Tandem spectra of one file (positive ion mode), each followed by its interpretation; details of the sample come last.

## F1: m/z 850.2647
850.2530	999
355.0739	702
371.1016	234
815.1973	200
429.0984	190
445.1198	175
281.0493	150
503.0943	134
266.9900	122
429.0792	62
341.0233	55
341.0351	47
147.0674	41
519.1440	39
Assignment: Reads as siloxane background ion. It comes off at 6.2 min.

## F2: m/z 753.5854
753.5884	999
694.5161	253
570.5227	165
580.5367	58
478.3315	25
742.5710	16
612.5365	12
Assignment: Likely the lipid SM 36:1;O2 (C41H83N2O6P, [M+Na]+). It comes off at 6.5 min.
Peak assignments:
- m/z 753.5884 precursor
- m/z 694.5161 C38H74NNaO6P+
- m/z 612.5365 C40H70NO3+
- m/z 478.3315 C24H49NO6P+

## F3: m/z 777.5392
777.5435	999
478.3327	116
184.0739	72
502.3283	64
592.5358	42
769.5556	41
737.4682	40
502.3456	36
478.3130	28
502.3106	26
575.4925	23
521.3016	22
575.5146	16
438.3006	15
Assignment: Tentative composition C40H78N2O10P+. It comes off at 6.3 min.

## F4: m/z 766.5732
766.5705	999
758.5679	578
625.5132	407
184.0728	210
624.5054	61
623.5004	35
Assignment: Composition C44H81NO7P+; not identified further. Class: Glycerophospholipids. It comes off at 6.2 min.
Peak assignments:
- m/z 766.5705 precursor
- m/z 623.5004 C34H72O7P+
- m/z 184.0728 C5H15NO4P+

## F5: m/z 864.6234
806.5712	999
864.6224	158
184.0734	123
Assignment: Tentative composition C46H88NO13+. What was isolated is the M+2 isotope of that ion. It comes off at 6.1 min.

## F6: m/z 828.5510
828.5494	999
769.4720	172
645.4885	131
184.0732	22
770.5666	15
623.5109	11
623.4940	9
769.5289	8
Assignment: Composition C46H80NNaO8P+; not identified further. It comes off at 6.1 min.

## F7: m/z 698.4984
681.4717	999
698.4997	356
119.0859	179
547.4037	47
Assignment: Tentative composition C42H68NO7+. It comes off at 6.1 min.
Peak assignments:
- m/z 698.4997 precursor
- m/z 681.4717 C42H65O7+
- m/z 119.0859 C9H11+
Structure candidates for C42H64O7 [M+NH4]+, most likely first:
- CCCCCCCCCCCCCCCCCC(=O)OCC(O)C1OC(c2ccc(C)c(C)c2)OC2COC(c3ccc(C)c(C)c3)OC21: 0.14
- something else: 0.86

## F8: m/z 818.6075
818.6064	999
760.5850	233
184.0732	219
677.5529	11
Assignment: Tentative composition C48H85NO7P+. It comes off at 6.6 min.

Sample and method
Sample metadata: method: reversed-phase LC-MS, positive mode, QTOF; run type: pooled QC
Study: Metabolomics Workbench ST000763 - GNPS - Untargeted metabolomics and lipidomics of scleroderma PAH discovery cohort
